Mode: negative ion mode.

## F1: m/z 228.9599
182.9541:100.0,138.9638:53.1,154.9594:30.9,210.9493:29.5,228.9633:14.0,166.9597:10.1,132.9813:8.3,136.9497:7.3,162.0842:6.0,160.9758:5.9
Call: Reads as inorganic or metal-containing ion. RT 0.9 min. CE 40.

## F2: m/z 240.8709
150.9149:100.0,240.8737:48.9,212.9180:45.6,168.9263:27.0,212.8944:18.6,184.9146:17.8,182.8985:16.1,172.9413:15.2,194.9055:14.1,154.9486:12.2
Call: Reads as inorganic or metal-containing ion. The spectrum may be mixed. RT 0.9 min. CE 40.

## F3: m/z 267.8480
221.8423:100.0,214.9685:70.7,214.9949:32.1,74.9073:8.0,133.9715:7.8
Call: Reads as inorganic or metal-containing ion. RT 0.9 min. CE 40.

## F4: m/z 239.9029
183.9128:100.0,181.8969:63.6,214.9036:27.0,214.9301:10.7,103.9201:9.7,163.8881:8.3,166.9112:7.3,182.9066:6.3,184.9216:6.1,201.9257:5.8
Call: Reads as inorganic or metal-containing ion. RT 0.9 min. CE 40.

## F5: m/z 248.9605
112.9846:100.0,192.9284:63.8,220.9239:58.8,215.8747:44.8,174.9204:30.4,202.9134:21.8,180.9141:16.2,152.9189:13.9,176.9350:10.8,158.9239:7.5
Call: Reads as inorganic or metal-containing ion. RT 0.9 min. CE 40.

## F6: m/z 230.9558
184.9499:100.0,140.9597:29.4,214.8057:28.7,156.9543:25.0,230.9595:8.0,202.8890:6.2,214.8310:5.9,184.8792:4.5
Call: Reads as inorganic or metal-containing ion. RT 0.9 min. CE 40.

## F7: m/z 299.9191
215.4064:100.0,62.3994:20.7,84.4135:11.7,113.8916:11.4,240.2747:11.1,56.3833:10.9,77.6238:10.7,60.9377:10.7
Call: Reads as inorganic or metal-containing ion. A better scan would help confirm this. RT 1.0 min. CE 40.

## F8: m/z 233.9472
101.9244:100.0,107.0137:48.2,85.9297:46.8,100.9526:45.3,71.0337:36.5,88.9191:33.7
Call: Reads as inorganic or metal-containing ion. The spectrum may be mixed. RT 1.0 min. CE 40.

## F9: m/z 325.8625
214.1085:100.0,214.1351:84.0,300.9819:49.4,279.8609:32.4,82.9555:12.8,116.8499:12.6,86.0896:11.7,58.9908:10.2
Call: Reads as inorganic or metal-containing ion. A better scan would help confirm this. RT 1.0 min. CE 40.

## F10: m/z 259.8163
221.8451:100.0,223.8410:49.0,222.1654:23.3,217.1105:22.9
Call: Reads as inorganic or metal-containing ion. RT 1.0 min. CE 40.

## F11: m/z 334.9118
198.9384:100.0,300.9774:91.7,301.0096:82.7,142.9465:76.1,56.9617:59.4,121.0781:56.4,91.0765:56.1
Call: Reads as inorganic or metal-containing ion. RT 1.0 min. CE 40.

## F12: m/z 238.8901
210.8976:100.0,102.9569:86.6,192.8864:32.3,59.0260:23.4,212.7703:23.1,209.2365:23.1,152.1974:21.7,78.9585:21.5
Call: Reads as inorganic or metal-containing ion. The spectrum may be mixed. RT 1.0 min. CE 40.

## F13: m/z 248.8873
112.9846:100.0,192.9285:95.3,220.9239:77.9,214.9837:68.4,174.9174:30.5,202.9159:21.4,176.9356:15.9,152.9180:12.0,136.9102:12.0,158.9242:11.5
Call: Reads as inorganic or metal-containing ion. The spectrum may be mixed. RT 1.0 min. CE 40.

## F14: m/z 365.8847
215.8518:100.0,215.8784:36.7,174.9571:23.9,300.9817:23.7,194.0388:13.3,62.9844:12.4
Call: Reads as inorganic or metal-containing ion. RT 1.0 min. CE 40.

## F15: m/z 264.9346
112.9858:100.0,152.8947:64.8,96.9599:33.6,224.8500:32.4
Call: Reads as inorganic or metal-containing ion. The spectrum may be mixed. RT 1.0 min. CE 40.

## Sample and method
Sample origin: Triticum aestivum
MS platform: Thermo Q Exactive HF-X Orbitrap
Material: grain
Strain: Zhengmai 7698
Extract: 80% methanol
Method: negative polarity, C18
Sample metadata: cultivar: ZM7698; sample source: wheat grains
Data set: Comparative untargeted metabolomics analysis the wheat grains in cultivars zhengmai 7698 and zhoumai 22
